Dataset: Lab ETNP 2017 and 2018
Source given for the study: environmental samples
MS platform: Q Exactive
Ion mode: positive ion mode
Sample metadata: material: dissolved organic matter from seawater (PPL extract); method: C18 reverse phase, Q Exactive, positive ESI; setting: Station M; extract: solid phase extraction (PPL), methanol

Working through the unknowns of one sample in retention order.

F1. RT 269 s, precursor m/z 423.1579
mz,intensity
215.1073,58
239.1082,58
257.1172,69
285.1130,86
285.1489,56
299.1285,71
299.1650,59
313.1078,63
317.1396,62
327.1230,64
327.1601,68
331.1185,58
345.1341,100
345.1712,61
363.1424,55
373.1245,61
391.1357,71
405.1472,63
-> Likely calcium adduct ion: CaC16H33NO7S+. Estimated probability 0.82.

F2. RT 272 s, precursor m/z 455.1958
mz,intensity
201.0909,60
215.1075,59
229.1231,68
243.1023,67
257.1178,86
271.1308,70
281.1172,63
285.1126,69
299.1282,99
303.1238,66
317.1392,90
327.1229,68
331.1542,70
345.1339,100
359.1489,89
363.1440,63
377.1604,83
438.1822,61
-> Likely calcium adduct ion: CaC16H37N3O7S+. Estimated probability 0.56.

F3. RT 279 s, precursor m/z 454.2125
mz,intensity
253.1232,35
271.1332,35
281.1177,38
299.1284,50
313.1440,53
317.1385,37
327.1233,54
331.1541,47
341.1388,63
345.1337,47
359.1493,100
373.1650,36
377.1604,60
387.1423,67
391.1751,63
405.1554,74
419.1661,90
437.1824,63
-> Likely calcium adduct ion: CaC18H39N2O6Cl+. Estimated probability 0.59.

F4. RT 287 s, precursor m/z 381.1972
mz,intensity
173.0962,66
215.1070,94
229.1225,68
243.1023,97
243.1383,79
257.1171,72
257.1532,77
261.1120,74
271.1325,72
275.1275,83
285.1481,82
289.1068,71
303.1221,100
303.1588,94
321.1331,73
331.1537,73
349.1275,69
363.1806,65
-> Likely calcium adduct ion: CaC14H35N3O4S+. Estimated probability 0.55.

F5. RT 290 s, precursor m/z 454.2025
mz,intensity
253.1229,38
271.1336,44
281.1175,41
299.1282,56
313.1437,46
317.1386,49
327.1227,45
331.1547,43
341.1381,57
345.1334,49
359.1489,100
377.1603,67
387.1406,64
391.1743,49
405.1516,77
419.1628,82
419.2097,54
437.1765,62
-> Precursor loses NH3 to 437.1765. No confident formula. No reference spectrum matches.

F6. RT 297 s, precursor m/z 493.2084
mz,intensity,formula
161.0963,11,C11H13O+
173.0965,11,C12H13O+
175.0755,12,C11H11O2+
253.1228,10,C17H17O2+
295.1334,12,C19H19O3+
309.1120,10,
309.1487,16,C20H21O3+
323.1281,12,
337.1434,13,
341.1387,11,C20H21O5+
355.1547,15,C21H23O5+
383.1486,11,C22H23O6+
401.1594,10,C22H25O7+ (loss of C3H8O3)
415.1732,13,
443.1719,10,C24H27O8+ (loss of CH6O2)
461.1818,13,C24H29O9+ (loss of CH4O)
475.1931,15,
493.2083,100,C25H33O10+ (precursor)
-> Ion formula probably C25H33O10+. Estimated probability 0.57.

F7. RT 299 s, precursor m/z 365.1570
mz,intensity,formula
157.1014,25,C12H13+
185.0963,25,C13H13O+
199.1120,33,C14H15O+
227.1072,37,C15H15O2+
231.1017,28,C14H15O3+
241.1226,33,C16H17O2+
245.1178,38,C15H17O3+
255.1016,27,C16H15O3+
259.1331,35,C16H19O3+
273.1125,34,C16H17O4+ (loss of C3H8O3)
287.1282,42,C17H19O4+ (loss of C2H6O3)
287.1642,27,C18H23O3+ (loss of CH2O4)
305.1387,47,C17H21O5+ (loss of C2H4O2)
319.1547,25,C18H23O5+ (loss of CH2O2)
333.1334,31,C18H21O6+ (loss of CH4O)
347.1486,26,C19H23O6+ (loss of H2O)
347.1860,33,
365.1583,100,C19H25O7+ (precursor)
-> Ion C19H25O7+, likely [M+H]+ of C19H24O7; structure open. Estimated probability 0.85.

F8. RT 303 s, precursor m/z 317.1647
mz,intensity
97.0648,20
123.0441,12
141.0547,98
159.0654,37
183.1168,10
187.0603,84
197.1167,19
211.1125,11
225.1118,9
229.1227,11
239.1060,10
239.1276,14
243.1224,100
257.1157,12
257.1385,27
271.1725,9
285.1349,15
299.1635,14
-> Small ions: 97.0648 C6H9O+. No confident formula. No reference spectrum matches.

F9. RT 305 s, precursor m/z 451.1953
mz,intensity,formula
211.1116,57,C15H15O+
229.1216,50,C15H17O2+
253.1236,65,C17H17O2+
267.1382,64,C18H19O2+
281.1172,55,
285.1486,52,C18H21O3+
295.1335,67,
299.1282,59,C18H19O4+
313.1439,100,C19H21O4+
327.1596,64,C20H23O4+
341.1388,76,C20H21O5+
355.1537,69,C21H23O5+ (loss of C2H8O4)
359.1496,65,C20H23O6+ (loss of C3H8O3)
373.1648,82,C21H25O6+ (loss of C2H6O3)
391.1772,65,C21H27O7+ (loss of C2H4O2)
401.1562,59,
419.1686,70,C22H27O8+ (loss of CH4O)
433.1798,57,
-> Ion C23H31O9+, likely [M+H]+ of C23H30O9; structure open. Estimated probability 0.84.

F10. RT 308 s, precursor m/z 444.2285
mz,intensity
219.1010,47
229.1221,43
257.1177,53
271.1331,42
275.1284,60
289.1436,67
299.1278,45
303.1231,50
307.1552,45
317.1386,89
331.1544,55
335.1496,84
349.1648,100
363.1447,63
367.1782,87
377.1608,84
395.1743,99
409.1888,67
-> Ion formula probably C20H36NaO9+. The selected precursor is its M+1 isotope peak.

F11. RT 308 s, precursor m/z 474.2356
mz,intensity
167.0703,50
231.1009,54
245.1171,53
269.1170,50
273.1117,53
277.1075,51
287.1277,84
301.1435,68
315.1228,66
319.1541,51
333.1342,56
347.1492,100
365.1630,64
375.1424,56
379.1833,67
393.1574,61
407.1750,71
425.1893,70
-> The ion is C22H36NO10+.

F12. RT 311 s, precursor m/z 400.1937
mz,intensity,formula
231.1023,37,C14H15O3+
245.1178,61,C15H17O3+
263.1281,40,C15H19O4+
273.1126,62,C16H17O4+
273.1483,33,
277.1439,35,C16H21O4+
291.1230,55,C16H19O5+
305.1388,78,C17H21O5+ (loss of H10NNaO3)
305.1748,36,
319.1181,33,
323.1493,64,C17H23O6+ (loss of H8NNaO2)
333.1334,55,
333.1704,34,
337.1653,41,
351.1439,100,
351.1818,33,
365.1577,56,
383.1676,57,C17H28NaO8+ (loss of NH3)
-> Ion formula probably C17H31NNaO8+. This ion alone may not settle the call. Estimated probability 0.85.

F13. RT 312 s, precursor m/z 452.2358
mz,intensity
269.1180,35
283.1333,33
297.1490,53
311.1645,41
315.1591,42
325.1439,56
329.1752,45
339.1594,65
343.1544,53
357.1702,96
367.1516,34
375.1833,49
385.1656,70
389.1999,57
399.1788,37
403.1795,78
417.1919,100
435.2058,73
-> No confident formula. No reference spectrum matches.

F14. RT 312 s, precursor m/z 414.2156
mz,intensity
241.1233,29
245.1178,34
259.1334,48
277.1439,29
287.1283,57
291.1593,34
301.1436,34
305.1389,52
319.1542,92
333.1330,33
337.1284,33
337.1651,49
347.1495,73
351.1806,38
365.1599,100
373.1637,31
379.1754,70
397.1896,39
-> Precursor loses NH3 to 397.1896. No confident formula. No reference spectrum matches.

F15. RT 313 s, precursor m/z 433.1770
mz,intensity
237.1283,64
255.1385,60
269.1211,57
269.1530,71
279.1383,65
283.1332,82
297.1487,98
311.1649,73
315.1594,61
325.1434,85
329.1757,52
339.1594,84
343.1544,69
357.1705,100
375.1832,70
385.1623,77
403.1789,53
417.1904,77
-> Likely calcium adduct ion: CaC18H34N2O5Cl+. Estimated probability 0.55.
